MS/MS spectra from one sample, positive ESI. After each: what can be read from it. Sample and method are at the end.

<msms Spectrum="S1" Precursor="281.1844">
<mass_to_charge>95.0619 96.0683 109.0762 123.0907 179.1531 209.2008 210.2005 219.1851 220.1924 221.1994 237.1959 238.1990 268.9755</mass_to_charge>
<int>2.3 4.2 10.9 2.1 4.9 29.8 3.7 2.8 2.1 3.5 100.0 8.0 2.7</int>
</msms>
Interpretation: Mass differences fit CO2 to 237.1959. Fragments with one fitting formula: 109.0762 C6H9N2+. Candidate ion formulas, none certain: C15H25N2O3+ 0.45. Retention time: 1.7 min.

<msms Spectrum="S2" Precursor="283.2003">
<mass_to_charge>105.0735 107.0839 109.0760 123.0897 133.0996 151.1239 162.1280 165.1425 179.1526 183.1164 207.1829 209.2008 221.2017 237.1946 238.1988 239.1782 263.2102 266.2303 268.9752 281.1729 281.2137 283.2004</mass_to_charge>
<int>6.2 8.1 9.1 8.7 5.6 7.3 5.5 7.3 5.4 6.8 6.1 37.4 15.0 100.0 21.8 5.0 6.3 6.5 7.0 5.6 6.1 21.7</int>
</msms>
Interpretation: Mass differences fit CH2O2 to 237.1946, C2H2O3 to 209.2008. Candidate ion formulas, none certain: C15H27N2O3+ 0.94. If right, neutral C15H26N2O3, [M+H]+. Under C15H27N2O3+: peaks explained: 237.1946 C14H25N2O+, 221.2017 C14H25N2+, 209.2008 C13H25N2+, 183.1164 C14H15+, 179.1526 C11H19N2+, 162.1280 C11H16N+, 151.1239 C9H15N2+, 133.0996 C10H13+, 109.0760 C6H9N2+, 107.0839 C8H11+. Retention time: 1.7 min.

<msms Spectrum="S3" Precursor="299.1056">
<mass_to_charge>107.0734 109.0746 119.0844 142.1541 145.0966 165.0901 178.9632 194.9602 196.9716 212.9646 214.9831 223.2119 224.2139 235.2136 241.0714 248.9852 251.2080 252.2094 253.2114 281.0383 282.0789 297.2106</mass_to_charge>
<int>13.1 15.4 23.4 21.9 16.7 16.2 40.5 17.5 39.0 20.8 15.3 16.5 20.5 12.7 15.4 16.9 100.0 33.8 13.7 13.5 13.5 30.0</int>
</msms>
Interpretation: Mass differences fit NH3 to 282.0789. Retention time: 1.8 min.

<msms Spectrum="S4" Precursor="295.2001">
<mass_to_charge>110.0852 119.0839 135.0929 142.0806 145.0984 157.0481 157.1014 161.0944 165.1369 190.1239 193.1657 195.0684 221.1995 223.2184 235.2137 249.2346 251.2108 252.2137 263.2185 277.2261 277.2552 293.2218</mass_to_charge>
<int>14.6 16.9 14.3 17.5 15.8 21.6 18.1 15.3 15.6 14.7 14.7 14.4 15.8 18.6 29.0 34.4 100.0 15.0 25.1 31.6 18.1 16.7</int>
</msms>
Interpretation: Mass differences fit CO2 to 251.2108, C2H2O3 to 221.1995. Retention time: 1.8 min.

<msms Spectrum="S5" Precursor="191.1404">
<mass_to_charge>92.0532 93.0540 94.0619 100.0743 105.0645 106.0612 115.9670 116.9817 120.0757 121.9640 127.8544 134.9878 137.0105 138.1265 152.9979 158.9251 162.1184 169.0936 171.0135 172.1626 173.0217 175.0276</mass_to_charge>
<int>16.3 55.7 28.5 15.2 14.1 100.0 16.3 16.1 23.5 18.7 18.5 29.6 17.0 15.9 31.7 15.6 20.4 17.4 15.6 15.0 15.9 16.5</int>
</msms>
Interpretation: Fragments with one fitting formula: 93.0540 C3H9O3+. Retention time: 1.9 min.

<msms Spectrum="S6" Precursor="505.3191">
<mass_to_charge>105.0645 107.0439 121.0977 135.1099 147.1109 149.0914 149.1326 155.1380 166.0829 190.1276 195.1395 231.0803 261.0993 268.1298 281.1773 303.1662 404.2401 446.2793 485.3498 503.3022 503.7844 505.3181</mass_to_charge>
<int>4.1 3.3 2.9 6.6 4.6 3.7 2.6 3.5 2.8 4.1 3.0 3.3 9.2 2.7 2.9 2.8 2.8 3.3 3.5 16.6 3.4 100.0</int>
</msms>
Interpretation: Fragments with one fitting formula: 149.1326 C11H17+, 105.0645 C3H9N2O2+. Retention time: 1.9 min.

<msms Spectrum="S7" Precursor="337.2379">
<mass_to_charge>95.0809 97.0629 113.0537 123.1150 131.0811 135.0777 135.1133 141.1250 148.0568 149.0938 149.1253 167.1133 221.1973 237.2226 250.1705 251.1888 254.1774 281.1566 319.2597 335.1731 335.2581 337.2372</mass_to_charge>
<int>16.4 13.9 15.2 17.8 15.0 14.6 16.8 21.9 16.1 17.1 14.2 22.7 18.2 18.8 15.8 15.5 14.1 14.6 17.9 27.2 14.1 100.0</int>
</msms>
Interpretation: Best ion formula, uncertain: C20H33O4+. Some main peaks are unassigned, so the spectrum may be mixed. Retention time: 1.9 min.

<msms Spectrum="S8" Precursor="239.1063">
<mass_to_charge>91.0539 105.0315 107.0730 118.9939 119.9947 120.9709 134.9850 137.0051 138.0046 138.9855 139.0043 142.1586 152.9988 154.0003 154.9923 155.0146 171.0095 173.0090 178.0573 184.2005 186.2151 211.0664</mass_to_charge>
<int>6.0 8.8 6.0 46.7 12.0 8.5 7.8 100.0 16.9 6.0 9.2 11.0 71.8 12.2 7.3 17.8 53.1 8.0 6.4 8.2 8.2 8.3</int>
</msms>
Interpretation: Fragments with one fitting formula: 91.0539 C7H7+. Retention time: 1.9 min.

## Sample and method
Instrument: maXis
Run type: blank
Method: aqueous extract, maXis
Data set: Human dataset
Repository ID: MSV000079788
